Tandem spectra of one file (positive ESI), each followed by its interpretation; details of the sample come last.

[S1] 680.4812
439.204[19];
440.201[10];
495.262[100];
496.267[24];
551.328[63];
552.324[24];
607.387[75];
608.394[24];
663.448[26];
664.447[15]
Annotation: Tentative composition C42H67NO4P+. Class: Organic phosphoric acids and derivatives. Eluted at 621 s.

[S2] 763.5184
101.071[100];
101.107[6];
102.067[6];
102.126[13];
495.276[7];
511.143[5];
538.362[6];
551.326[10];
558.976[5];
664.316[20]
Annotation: Small ions: 102.126 C6H16N+, 101.107 C5H13N2+, 101.071 C4H9N2O+. Eluted at 622 s.

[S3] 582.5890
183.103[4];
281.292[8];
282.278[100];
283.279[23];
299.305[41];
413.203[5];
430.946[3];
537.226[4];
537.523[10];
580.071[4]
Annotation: [M+NH4]+ of C36H72N2O2; a weak lead is N-[2-(hexadecanoylamino)ethyl]octadecanamide, CCCCCCCCCCCCCCCCCC(=O)NCCNC(=O)CCCCCCCCCCCCCCC or something close to it. This scan alone may not settle the call. Eluted at 626 s.
Candidates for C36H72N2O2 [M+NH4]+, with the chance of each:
- N-[2-(hexadecanoylamino)ethyl]octadecanamide, CCCCCCCCCCCCCCCCCC(=O)NCCNC(=O)CCCCCCCCCCCCCCC (0.67)
- other (0.33)

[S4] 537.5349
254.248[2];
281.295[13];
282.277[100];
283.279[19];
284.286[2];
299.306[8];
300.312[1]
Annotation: Main product ions: 299.306 C18H39N2O+, 282.277 C18H36NO+, 281.295 C18H37N2+. [M+H]+ of C34H68N2O2; a weak lead is N-[2-(hexadecanoylamino)ethyl]hexadecanamide, CCCCCCCCCCCCCCCC(=O)NCCNC(=O)CCCCCCCCCCCCCCC or something close to it. Eluted at 627 s.
Candidates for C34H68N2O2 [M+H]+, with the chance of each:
- N-[2-(hexadecanoylamino)ethyl]hexadecanamide, CCCCCCCCCCCCCCCC(=O)NCCNC(=O)CCCCCCCCCCCCCCC (0.68)
- other (0.32)

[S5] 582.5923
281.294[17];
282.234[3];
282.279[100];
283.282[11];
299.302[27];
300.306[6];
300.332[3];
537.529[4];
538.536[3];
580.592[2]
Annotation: Fragment formulas: 299.302 C18H39N2O+, 282.279 C18H36NO+. Tentative composition C36H76N3O2+. Eluted at 627 s.
Candidates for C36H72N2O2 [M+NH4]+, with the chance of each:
- N-[2-(hexadecanoylamino)ethyl]octadecanamide, CCCCCCCCCCCCCCCCCC(=O)NCCNC(=O)CCCCCCCCCCCCCCC (0.43)
- other (0.57)

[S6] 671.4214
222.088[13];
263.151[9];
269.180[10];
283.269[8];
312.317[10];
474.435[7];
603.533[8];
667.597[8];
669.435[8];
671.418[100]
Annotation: Not annotated. Eluted at 634 s.

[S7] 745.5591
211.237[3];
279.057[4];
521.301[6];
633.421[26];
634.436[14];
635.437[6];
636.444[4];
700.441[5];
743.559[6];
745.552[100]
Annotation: Tentative composition C45H77O8+. This scan alone may not settle the call. Eluted at 670 s.

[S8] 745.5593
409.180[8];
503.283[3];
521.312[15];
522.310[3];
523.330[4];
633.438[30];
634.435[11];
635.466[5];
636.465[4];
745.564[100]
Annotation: Tentative composition C45H77O8+. This scan alone may not settle the call. Eluted at 674 s.

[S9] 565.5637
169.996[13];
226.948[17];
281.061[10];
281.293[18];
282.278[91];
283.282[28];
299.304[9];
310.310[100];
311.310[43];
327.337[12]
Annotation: [M+H]+ of C36H72N2O2; probably N-[2-(hexadecanoylamino)ethyl]octadecanamide, CCCCCCCCCCCCCCCCCC(=O)NCCNC(=O)CCCCCCCCCCCCCCC or a near isomer. Class: Fatty Acyls. This scan alone may not settle the call. Eluted at 687 s.
Candidates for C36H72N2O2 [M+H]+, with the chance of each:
- N-[2-(hexadecanoylamino)ethyl]octadecanamide, CCCCCCCCCCCCCCCCCC(=O)NCCNC(=O)CCCCCCCCCCCCCCC (0.74)
- other (0.26)

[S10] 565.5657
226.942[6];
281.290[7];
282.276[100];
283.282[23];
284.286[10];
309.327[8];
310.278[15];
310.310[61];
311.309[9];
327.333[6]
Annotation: Tentative composition C36H73N2O2+. Eluted at 687 s.
Candidates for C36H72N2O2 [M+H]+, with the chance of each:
- N-[2-(hexadecanoylamino)ethyl]octadecanamide, CCCCCCCCCCCCCCCCCC(=O)NCCNC(=O)CCCCCCCCCCCCCCC (0.15)
- N-[4-(hexadecanoylamino)butyl]hexadecanamide, CCCCCCCCCCCCCCCC(=O)NCCCCNC(=O)CCCCCCCCCCCCCCC (0.06)
- other (0.79)

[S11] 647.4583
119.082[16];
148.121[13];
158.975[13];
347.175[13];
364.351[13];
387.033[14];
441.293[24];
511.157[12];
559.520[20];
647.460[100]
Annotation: Tentative composition C42H64O3P+. This spectrum alone may not be enough to confirm it. Eluted at 700 s.

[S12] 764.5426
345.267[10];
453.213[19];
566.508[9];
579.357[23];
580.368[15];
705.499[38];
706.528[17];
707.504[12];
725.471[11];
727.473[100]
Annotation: Tentative composition C40H79NO10P+. This ion alone may not settle the call. Eluted at 715 s.

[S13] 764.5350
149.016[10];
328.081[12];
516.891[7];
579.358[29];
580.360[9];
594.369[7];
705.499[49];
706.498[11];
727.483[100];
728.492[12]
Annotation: Tentative composition C40H79NO10P+. This ion alone may not settle the call. Eluted at 723 s.

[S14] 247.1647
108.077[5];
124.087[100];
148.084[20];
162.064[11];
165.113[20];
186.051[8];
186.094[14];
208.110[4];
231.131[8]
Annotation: Ion formula C12H19N6+; adduct and structure open. This scan alone may not settle the call. Eluted at 738 s.

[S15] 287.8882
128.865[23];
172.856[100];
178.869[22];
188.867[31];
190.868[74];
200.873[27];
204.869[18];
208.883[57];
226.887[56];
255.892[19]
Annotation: Tentative composition C5H4BrN3NaOS2+. This scan alone may not settle the call. Some main peaks are unassigned, so the spectrum may be mixed. Eluted at 749 s.

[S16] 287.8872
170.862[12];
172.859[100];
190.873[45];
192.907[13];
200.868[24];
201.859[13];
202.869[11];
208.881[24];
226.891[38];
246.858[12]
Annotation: Tentative composition C4H5Cl2KNO5S+. This scan alone may not settle the call. Some main peaks are unassigned, so the spectrum may be mixed. Eluted at 752 s.

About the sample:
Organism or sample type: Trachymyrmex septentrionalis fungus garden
MS platform: maXis
This injection: extract: DCM:MeOH 2:1; material: fungus garden; method: C18 UHPLC, maXis Q-TOF ESI
Dataset: 20180213 NSF FGA metadata MassIVE
Keywords: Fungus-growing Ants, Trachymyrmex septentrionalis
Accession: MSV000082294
